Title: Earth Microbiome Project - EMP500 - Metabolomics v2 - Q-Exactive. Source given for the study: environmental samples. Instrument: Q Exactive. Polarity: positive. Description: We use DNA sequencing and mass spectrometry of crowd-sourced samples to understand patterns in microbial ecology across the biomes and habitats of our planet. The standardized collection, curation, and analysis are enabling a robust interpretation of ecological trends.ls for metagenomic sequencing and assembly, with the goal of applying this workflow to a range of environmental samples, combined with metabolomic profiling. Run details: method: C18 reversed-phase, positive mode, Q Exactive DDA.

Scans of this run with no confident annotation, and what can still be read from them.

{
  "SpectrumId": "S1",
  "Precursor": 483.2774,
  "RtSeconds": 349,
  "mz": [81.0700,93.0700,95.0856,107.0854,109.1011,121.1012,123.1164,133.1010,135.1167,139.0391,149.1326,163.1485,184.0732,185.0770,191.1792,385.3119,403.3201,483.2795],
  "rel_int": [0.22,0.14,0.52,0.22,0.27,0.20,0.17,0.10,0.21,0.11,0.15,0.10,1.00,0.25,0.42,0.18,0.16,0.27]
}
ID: Neutral losses: SO3 to 403.3201. By mass alone: 163.1485 C12H19+, 149.1326 C11H17+, 139.0391 C7H7O3+, 135.1167 C10H15+, 133.1010 C10H13+, 123.1164 C9H15+, 121.1012 C9H13+, 109.1011 C8H13+, 107.0854 C8H11+, 95.0856 C7H11+, 93.0700 C7H9+, 81.0700 C6H9+. Formula: undetermined. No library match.

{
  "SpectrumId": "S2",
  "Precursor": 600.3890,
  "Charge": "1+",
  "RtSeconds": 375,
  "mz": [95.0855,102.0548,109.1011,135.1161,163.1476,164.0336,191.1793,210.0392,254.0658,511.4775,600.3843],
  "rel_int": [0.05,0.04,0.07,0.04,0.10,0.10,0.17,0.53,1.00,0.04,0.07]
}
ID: Tentative formulas, best first: C35H54NO7+ (score 0.84, explains 76%). If C35H54NO7+: assigned ions: 254.0658 C11H12NO6+, 210.0392 C9H8NO5+, 191.1793 C14H23+, 164.0336 C8H6NO3+, 163.1476 C12H19+, 135.1161 C10H15+, 109.1011 C8H13+, 102.0548 C4H8NO2+, 95.0855 C7H11+. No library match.

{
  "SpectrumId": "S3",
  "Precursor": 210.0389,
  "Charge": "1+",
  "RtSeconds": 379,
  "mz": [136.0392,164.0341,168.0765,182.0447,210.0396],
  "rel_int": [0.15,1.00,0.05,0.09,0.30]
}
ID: Neutral losses: CH2O2 to 164.0341, C2H2O3 to 136.0392. Tentative formulas, best first: C9H8NO5+ (score 0.77, explains 77%). Top candidate: [M+H]+ of C9H7NO5. If C9H8NO5+: main product ions: 182.0447 C8H8NO4+, 164.0341 C8H6NO3+, 136.0392 C7H6NO2+. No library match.
